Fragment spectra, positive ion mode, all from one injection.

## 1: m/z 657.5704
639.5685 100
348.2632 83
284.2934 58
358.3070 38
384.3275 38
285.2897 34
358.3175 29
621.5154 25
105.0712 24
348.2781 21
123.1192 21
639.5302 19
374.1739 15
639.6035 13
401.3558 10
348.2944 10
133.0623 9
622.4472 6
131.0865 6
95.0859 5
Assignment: Tentative composition C40H78KN2O2+. This ion alone may not settle the call. RT 562 s.

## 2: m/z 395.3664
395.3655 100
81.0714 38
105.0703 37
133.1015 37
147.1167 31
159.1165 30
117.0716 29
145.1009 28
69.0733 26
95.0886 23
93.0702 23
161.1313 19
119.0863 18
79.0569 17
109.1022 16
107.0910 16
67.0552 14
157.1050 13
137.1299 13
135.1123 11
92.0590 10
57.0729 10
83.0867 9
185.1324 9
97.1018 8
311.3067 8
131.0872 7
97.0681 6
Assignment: Ion C29H47+, likely [M+H-2H2O]+ of C29H50O2; structure open. Likely class: Steroids and steroid derivatives. (p = 0.82). RT 560 s.
Peak formulas, by exact mass: 395.3655 = precursor | 185.1324 = C14H17+ | 161.1313 = C12H17+ | 159.1165 = C12H15+ | 147.1167 = C11H15+ | 145.1009 = C11H13+ | 133.1015 = C10H13+ | 119.0863 = C9H11+ | 109.1022 = C8H13+ | 105.0703 = C8H9+ | 97.1018 = C7H13+ | 93.0702 = C7H9+ | 83.0867 = C6H11+ | 67.0552 = C5H7+

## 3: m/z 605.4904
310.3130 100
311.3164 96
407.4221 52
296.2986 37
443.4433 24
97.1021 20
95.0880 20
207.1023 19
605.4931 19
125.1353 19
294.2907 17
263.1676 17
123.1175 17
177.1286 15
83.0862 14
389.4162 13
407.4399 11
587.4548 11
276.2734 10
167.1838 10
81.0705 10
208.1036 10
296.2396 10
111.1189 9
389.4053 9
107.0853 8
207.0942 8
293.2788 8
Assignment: Fragments with one fitting formula: 123.1175 C9H15+, 97.1021 C7H13+, 83.0862 C6H11+, 81.0705 C6H9+. RT 562 s.

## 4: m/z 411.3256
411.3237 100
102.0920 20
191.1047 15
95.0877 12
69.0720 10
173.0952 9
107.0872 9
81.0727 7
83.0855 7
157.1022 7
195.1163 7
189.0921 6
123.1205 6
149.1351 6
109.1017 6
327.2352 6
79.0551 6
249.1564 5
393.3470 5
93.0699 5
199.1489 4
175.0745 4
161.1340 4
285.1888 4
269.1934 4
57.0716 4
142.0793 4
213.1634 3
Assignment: Tentative composition C28H43O2+. RT 557 s.

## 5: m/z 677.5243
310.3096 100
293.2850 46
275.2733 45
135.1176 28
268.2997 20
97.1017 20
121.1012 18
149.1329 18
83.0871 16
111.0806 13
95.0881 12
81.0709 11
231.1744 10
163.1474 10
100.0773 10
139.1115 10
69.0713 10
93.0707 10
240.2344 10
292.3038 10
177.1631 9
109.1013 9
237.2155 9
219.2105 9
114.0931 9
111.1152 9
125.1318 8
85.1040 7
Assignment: Fragments with one fitting formula: 149.1329 C11H17+, 135.1176 C10H15+, 125.1318 C9H17+, 121.1012 C9H13+, 109.1013 C8H13+, 97.1017 C7H13+, 93.0707 C7H9+, 81.0709 C6H9+, 69.0713 C5H9+. Formula candidates: C36H74N2O7P+, score 0.12. RT 561 s.

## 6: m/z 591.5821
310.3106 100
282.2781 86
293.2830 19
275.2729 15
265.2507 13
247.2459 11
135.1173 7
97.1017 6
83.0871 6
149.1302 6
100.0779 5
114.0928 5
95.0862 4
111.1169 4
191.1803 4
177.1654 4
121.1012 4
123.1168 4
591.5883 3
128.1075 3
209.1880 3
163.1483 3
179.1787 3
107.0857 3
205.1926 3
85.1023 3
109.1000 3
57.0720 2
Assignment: Tentative composition C38H75N2O2+. (p = 0.68). RT 560 s.
Peak formulas, by exact mass: 591.5883 = precursor | 310.3106 = C20H40NO+ | 293.2830 = C20H37O+ | 282.2781 = C18H36NO+ | 275.2729 = C20H35+ | 265.2507 = C18H33O+ | 191.1803 = C14H23+ | 135.1173 = C10H15+ | 114.0928 = C6H12NO+ | 111.1169 = C8H15+ | 97.1017 = C7H13+ | 95.0862 = C7H11+

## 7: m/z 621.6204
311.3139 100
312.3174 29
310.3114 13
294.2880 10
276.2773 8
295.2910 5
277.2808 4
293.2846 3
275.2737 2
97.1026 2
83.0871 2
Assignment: Tentative composition C40H79N2O2+. The selected precursor is its M+2 isotope peak. RT 560 s.

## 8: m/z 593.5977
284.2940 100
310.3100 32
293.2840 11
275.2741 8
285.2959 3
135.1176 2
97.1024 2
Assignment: Tentative composition C38H77N2O2+. (p = 0.86). RT 558 s.
Peak formulas, by exact mass: 310.3100 = C20H40NO+ | 293.2840 = C20H37O+ | 284.2940 = C18H38NO+ | 275.2741 = C20H35+

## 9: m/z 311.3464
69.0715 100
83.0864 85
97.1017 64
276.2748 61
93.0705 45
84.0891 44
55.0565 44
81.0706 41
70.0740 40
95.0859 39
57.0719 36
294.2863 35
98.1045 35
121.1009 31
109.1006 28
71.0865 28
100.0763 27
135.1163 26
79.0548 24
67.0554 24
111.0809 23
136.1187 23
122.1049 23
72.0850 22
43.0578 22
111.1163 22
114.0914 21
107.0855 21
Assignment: Fragments with one fitting formula: 111.1163 C8H15+, 107.0855 C8H11+, 97.1017 C7H13+, 95.0859 C7H11+, 93.0705 C7H9+, 83.0864 C6H11+, 81.0706 C6H9+, 79.0548 C6H7+, 71.0865 C5H11+, 67.0554 C5H7+. RT 560 s.

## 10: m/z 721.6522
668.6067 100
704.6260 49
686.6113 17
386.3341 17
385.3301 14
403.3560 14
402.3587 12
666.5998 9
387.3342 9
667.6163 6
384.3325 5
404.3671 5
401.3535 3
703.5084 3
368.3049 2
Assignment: Mass differences fit NH3 to 704.6260, H2O + NH3 to 686.6113. Formula candidates: C43H85N4O4+, score 0.10. RT 556 s.

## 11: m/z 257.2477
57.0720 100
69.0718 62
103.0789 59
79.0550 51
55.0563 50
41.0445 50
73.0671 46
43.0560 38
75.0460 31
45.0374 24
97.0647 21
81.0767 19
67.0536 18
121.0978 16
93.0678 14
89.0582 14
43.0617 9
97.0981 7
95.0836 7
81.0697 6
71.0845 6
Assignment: Ion C16H33O2+, likely [M+H]+ of C16H32O2; structure open. Much of the strong signal is not assigned to this ion. RT 557 s.

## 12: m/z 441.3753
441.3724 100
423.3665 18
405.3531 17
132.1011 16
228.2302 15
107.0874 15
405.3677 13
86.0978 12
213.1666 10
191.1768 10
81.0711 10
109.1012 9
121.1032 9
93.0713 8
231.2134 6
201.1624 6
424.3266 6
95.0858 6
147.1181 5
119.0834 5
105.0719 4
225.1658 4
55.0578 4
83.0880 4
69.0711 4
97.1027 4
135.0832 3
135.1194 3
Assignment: Mass differences fit H2O to 423.3665, 2 H2O to 405.3531. Fragments with one fitting formula: 109.1012 C8H13+, 95.0858 C7H11+, 93.0713 C7H9+, 86.0978 C5H12N+, 81.0711 C6H9+, 69.0711 C5H9+. Commonly read as 86.0978 (leucine or isoleucine immonium), though other structures fit. RT 563 s.

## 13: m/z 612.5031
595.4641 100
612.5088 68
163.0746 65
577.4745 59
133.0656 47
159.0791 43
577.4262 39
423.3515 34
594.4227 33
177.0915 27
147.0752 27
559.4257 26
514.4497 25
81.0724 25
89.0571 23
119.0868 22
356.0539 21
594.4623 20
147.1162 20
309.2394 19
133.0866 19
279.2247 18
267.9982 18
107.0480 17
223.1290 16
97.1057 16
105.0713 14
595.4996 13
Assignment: Fragments with one fitting formula: 147.0752 C5H11N2O3+. RT 556 s.

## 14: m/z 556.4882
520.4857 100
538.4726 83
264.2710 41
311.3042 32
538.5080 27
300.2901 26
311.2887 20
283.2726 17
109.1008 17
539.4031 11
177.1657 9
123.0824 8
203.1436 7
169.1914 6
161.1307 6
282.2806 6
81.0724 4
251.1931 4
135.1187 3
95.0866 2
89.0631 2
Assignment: Tentative composition C33H66NO5+. A better scan would help confirm this. RT 563 s.

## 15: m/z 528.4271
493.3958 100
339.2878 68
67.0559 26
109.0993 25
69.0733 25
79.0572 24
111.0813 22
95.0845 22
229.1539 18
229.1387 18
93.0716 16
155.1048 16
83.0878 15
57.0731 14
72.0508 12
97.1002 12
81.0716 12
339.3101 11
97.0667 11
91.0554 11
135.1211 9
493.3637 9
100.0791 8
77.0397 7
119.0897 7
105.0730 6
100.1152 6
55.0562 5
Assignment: Composition C30H58NO6+; not identified further. A better scan would help confirm this. RT 562 s.

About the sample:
Source given for the study: unidentified soil organisms
MS platform: TripleTOF 5600
This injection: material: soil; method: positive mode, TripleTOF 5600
Title: Nitrogen deposition soil samples
Tags: untargeted soil metabolomics
